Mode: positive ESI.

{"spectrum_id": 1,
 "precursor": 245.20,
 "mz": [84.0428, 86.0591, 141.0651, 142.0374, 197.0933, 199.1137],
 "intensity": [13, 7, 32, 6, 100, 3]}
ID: Reads as inorganic or metal-containing ion. A better scan would help confirm this. (p = 0.78). RT = 3.9 min

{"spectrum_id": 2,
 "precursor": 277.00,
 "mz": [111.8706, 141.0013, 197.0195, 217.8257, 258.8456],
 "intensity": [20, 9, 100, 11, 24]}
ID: Reads as inorganic or metal-containing ion. A better scan would help confirm this. (p = 0.78). RT = 3.9 min

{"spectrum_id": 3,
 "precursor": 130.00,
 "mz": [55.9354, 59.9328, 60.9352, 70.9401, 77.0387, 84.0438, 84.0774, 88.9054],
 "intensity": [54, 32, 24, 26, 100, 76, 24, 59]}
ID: Reads as inorganic or metal-containing ion. (p = 0.80). RT = 3.9 min

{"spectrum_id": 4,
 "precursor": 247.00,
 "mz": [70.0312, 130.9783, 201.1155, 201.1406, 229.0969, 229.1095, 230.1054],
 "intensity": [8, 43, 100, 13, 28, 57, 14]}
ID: Reads as inorganic or metal-containing ion. A better scan would help confirm this. (p = 0.78). RT = 3.9 min

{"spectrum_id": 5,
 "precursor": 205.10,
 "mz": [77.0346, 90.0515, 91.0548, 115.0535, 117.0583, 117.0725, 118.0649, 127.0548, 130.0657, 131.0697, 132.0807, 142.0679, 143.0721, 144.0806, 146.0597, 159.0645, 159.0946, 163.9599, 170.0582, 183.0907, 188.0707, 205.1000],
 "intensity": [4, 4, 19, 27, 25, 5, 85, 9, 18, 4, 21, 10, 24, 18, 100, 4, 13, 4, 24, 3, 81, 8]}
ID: Unknown. RT = 3.9 min

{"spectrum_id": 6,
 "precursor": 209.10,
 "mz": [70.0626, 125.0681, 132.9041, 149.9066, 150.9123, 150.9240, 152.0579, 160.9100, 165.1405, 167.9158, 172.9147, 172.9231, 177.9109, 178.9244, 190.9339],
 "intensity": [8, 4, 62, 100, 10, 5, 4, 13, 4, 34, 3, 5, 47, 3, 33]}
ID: Reads as inorganic or metal-containing ion. (p = 0.80). RT = 3.9 min

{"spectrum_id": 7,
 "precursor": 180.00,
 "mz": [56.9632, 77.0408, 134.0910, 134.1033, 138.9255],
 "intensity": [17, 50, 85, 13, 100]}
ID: Reads as inorganic or metal-containing ion. A better scan would help confirm this. (p = 0.78). RT = 3.9 min

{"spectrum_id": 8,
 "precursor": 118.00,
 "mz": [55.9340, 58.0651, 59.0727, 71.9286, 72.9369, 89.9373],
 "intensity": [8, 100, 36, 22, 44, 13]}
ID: Reads as inorganic or metal-containing ion. (p = 0.80). RT = 3.9 min

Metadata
Species: Mus musculus
Acquired on: ABI Sciex 5600 TripleTOF
Treatment: none (chow diet)
Material: serum
Genotype: Ahr knockout (Ahr-/-)
Sample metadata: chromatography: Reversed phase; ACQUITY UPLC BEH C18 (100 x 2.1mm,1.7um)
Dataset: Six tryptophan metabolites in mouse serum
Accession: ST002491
